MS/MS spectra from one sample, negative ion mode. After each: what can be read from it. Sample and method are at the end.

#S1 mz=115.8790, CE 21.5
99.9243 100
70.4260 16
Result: Likely inorganic or metal-containing ion. This scan alone may not settle the call. The spectrum may be mixed. Retention 275 s.

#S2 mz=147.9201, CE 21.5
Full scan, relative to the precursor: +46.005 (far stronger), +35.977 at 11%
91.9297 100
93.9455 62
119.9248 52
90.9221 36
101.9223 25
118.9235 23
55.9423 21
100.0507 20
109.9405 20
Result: Likely inorganic or metal-containing ion. Retention 276 s.

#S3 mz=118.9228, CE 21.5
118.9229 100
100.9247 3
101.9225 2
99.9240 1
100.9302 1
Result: Likely inorganic or metal-containing ion. Retention 276 s.

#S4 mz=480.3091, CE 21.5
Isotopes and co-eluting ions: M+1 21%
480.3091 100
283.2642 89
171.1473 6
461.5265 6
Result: Tentatively the lipid LPE 18:0 (C23H48NO7P, [M-H]-). Retention 266 s.

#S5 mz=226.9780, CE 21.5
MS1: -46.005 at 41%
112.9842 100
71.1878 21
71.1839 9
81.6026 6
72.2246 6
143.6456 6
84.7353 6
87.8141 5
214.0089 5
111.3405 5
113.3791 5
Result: Likely inorganic or metal-containing ion. This scan alone may not settle the call. Retention 269 s.

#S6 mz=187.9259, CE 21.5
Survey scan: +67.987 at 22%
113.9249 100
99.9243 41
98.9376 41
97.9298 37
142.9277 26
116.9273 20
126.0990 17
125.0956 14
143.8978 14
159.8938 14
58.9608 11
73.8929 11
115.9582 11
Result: Likely inorganic or metal-containing ion. Retention 268 s.

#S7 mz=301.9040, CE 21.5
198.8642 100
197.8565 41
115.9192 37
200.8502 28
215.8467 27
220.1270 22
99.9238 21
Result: Likely inorganic or metal-containing ion. Retention 269 s.

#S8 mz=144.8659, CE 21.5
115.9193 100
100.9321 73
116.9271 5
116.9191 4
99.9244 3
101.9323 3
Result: Likely inorganic or metal-containing ion. The spectrum may be mixed. Retention 275 s.

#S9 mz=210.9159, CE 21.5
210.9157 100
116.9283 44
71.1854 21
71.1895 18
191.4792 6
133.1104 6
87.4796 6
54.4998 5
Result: Likely inorganic or metal-containing ion. This scan alone may not settle the call. Retention 268 s.

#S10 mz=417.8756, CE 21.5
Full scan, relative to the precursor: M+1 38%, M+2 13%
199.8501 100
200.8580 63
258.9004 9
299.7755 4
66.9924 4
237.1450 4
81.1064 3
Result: Likely inorganic or metal-containing ion. Retention 266 s.

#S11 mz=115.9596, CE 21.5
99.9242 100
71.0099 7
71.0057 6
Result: Likely inorganic or metal-containing ion. This scan alone may not settle the call. The spectrum may be mixed. Retention 273 s.

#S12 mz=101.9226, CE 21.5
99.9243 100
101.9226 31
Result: Likely inorganic or metal-containing ion. This scan alone may not settle the call. The spectrum may be mixed. Retention 271 s.

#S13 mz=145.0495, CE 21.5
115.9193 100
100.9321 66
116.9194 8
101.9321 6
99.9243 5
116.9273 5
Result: Likely inorganic or metal-containing ion. The spectrum may be mixed. Retention 265 s.

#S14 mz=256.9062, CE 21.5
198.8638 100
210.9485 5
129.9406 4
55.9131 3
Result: Likely inorganic or metal-containing ion. This scan alone may not settle the call. Retention 267 s.

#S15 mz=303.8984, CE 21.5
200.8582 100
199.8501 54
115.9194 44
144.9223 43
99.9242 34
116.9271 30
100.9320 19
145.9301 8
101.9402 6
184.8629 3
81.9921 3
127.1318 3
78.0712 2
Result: Likely inorganic or metal-containing ion. Retention 268 s.

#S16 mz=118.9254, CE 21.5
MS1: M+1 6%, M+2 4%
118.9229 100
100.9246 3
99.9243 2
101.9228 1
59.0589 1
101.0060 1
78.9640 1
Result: Likely inorganic or metal-containing ion. Retention 274 s.

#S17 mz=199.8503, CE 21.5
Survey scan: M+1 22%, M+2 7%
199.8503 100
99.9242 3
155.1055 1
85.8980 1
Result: Likely inorganic or metal-containing ion. This scan alone may not settle the call. Retention 271 s.

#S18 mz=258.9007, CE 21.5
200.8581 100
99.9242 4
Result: Likely inorganic or metal-containing ion. This scan alone may not settle the call. Retention 271 s.

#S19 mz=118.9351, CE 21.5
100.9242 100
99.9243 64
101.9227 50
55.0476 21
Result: Likely inorganic or metal-containing ion. This scan alone may not settle the call. The spectrum may be mixed. Retention 275 s.

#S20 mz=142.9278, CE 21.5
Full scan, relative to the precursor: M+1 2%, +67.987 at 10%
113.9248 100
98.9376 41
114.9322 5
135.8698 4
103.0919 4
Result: Likely inorganic or metal-containing ion. This scan alone may not settle the call. Retention 271 s.

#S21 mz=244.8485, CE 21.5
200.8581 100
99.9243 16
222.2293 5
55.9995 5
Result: Likely inorganic or metal-containing ion. Retention 266 s.

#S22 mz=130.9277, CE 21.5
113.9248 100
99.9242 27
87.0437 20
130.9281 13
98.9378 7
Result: Likely inorganic or metal-containing ion. Retention 274 s.

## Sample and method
Species: Solanum lycopersicum
Acquired on: Thermo Q Exactive Plus Orbitrap
Treatment: hypoxia (48 h waterlogging)
Material: roots
Extract: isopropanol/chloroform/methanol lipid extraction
Strain: Moneymaker
Method: C30 reversed phase, negative mode
Run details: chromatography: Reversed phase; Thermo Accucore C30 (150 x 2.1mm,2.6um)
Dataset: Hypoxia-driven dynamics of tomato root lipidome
